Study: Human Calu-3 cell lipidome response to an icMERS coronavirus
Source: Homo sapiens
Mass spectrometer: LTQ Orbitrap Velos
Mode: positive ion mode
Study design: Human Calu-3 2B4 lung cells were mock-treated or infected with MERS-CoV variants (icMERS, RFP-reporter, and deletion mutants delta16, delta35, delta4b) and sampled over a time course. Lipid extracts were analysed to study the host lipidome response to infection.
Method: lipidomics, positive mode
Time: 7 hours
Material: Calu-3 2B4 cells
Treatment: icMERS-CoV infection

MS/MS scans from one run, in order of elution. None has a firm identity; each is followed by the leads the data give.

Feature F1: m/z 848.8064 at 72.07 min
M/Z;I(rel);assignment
95.085;168;C7H11+
109.101;117;C8H13+
135.117;92;C10H15+
184.073;245;C9H12O4+•
265.253;130;C18H33O+
549.488;999;C35H65O4+
551.502;130;
575.504;644;
577.520;507;C37H69O4+
603.535;262;
ID: Tentative composition C54H106NO5+.

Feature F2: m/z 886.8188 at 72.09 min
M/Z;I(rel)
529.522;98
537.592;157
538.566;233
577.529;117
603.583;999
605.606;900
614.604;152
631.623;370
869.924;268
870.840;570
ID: Tentative composition C57H108NO5+. A better scan would help confirm this.

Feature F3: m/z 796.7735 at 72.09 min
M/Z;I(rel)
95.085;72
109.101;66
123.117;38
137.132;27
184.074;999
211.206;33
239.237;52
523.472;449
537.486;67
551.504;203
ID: Low-mass fragments fit 109.101 C8H13+, 95.085 C7H11+.

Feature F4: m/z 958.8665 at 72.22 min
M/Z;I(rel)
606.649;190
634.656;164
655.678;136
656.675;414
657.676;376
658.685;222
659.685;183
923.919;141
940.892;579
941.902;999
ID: Tentative composition C61H114NO6+. The selected precursor is its M+2 isotope peak.

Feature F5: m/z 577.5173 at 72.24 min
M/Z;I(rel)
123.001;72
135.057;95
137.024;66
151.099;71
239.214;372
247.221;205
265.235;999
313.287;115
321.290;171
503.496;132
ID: The ion is C37H69O4+. A better scan would help confirm this. Much of the strong signal is not assigned to this ion.

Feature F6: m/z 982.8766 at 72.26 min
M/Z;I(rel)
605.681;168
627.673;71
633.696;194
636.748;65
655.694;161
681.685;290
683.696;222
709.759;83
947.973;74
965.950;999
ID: Tentative composition C63H116NO6+. A better scan would help confirm this.

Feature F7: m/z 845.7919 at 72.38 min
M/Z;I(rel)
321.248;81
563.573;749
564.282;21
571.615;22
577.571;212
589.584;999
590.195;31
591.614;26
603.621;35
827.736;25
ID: Tentative composition C55H105O5+. A better scan would help confirm this. Much of the strong signal is not assigned to this ion.

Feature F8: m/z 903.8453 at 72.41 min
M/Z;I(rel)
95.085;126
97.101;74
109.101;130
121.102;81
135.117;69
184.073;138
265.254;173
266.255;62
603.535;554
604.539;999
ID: Low-mass fragments fit 135.117 C10H15+, 121.102 C9H13+, 109.101 C8H13+, 97.101 C7H13+, 95.085 C7H11+.

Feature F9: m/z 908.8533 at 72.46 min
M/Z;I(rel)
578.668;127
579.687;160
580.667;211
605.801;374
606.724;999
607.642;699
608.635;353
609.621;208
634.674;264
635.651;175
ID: The ion is C57H112NO6+. The selected precursor is its M+2 isotope peak.

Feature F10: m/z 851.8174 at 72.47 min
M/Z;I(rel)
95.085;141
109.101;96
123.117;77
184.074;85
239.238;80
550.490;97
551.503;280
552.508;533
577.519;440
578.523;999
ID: Low-mass fragments fit 123.117 C9H15+, 109.101 C8H13+, 95.085 C7H11+.

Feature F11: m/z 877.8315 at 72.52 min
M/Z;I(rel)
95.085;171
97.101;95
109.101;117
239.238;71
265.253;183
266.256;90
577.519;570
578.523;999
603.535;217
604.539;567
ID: Low-mass fragments fit 109.101 C8H13+, 97.101 C7H13+, 95.085 C7H11+.

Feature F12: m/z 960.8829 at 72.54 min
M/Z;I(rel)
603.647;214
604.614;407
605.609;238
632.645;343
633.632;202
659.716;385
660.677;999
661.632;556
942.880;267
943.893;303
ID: Tentative composition C61H116NO6+. The selected precursor is its M+2 isotope peak. (p = 0.72)

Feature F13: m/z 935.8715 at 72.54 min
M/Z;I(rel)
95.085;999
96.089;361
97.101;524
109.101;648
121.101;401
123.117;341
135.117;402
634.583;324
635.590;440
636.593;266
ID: Low-mass fragments fit 135.117 C10H15+, 123.117 C9H15+, 121.101 C9H13+, 109.101 C8H13+, 97.101 C7H13+, 95.085 C7H11+.

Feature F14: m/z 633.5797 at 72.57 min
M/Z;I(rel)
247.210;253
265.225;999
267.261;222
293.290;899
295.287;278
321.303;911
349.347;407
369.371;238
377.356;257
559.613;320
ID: Tentative composition C41H77O4+. A better scan would help confirm this. Much of the strong signal is not assigned to this ion.

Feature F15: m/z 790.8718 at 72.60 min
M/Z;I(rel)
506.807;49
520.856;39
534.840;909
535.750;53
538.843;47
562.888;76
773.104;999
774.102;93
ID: Tentative composition C54H112NO+. A better scan would help confirm this.
